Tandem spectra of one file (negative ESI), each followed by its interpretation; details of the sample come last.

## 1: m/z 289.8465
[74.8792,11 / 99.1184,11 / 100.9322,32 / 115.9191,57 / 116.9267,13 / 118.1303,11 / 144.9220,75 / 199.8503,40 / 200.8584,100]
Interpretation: Likely inorganic or metal-containing ion. Eluted at 0.1 min. CE 21.5.

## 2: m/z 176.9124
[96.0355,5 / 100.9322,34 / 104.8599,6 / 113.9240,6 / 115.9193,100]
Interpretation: Likely inorganic or metal-containing ion. This scan alone may not settle the call. Eluted at 0.1 min. CE 21.5.

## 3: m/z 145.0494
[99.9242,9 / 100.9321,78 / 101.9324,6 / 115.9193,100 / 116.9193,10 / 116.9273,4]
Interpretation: Likely inorganic or metal-containing ion. The spectrum may be mixed. Eluted at 0.1 min. CE 21.5.

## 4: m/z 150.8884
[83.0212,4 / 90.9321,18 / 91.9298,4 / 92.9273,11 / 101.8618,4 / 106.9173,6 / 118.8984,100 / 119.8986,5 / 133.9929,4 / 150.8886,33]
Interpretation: Likely inorganic or metal-containing ion. Eluted at 0.1 min. CE 21.5.

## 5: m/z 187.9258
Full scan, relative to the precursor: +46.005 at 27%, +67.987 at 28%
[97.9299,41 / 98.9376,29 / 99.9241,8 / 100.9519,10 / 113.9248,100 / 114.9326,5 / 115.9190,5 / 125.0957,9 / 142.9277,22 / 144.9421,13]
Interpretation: Likely inorganic or metal-containing ion. Eluted at 0.1 min. CE 21.5.

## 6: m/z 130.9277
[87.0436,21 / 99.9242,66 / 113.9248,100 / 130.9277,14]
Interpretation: Likely inorganic or metal-containing ion. Eluted at 0.1 min. CE 21.5.

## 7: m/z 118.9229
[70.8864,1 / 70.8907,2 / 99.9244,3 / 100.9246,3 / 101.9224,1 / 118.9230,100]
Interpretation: Likely inorganic or metal-containing ion. Eluted at 0.1 min. CE 21.5.

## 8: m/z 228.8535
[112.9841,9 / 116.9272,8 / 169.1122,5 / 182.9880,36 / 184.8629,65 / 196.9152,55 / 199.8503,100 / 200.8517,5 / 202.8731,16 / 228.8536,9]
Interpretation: Likely inorganic or metal-containing ion. The spectrum may be mixed. Eluted at 0.1 min. CE 21.5.

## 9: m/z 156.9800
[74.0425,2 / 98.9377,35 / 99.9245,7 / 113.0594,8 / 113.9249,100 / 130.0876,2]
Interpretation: Likely inorganic or metal-containing ion. Eluted at 0.1 min. CE 21.5.

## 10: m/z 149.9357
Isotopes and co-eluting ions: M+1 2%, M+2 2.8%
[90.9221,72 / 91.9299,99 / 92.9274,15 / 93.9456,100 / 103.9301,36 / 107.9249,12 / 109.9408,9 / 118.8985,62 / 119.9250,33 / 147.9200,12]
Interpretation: Likely inorganic or metal-containing ion. Eluted at 0.1 min. CE 21.5.

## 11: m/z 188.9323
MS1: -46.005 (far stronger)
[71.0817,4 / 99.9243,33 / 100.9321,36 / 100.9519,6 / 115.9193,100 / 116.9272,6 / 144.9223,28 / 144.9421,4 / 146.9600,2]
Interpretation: Likely inorganic or metal-containing ion. Eluted at 0.1 min. CE 21.5.

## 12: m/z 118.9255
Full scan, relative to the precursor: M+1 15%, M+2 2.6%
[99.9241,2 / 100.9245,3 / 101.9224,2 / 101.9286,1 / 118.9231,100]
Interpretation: Likely inorganic or metal-containing ion. Eluted at 0.1 min. CE 21.5.

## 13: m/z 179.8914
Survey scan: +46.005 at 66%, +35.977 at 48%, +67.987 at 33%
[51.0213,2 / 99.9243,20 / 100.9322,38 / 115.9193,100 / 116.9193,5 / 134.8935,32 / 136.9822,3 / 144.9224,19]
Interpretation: Likely inorganic or metal-containing ion. Eluted at 0.1 min. CE 21.5.

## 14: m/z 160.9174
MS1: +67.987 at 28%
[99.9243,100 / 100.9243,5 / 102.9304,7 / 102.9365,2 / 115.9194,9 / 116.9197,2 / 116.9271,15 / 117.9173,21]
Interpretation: Likely inorganic or metal-containing ion. Eluted at 0.1 min. CE 21.5.

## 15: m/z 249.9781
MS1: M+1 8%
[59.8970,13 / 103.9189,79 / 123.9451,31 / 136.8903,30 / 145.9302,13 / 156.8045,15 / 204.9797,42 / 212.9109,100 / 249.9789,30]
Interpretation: Likely inorganic or metal-containing ion. Eluted at 0.1 min. CE 21.5.

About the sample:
Species: Solanum lycopersicum
Mass spectrometer: Thermo Q Exactive Plus Orbitrap
Extract: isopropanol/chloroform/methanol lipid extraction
Strain: Moneymaker
Material: roots
Treatment: hypoxia (48 h waterlogging)
Method: C30 reversed phase, negative mode
Sample: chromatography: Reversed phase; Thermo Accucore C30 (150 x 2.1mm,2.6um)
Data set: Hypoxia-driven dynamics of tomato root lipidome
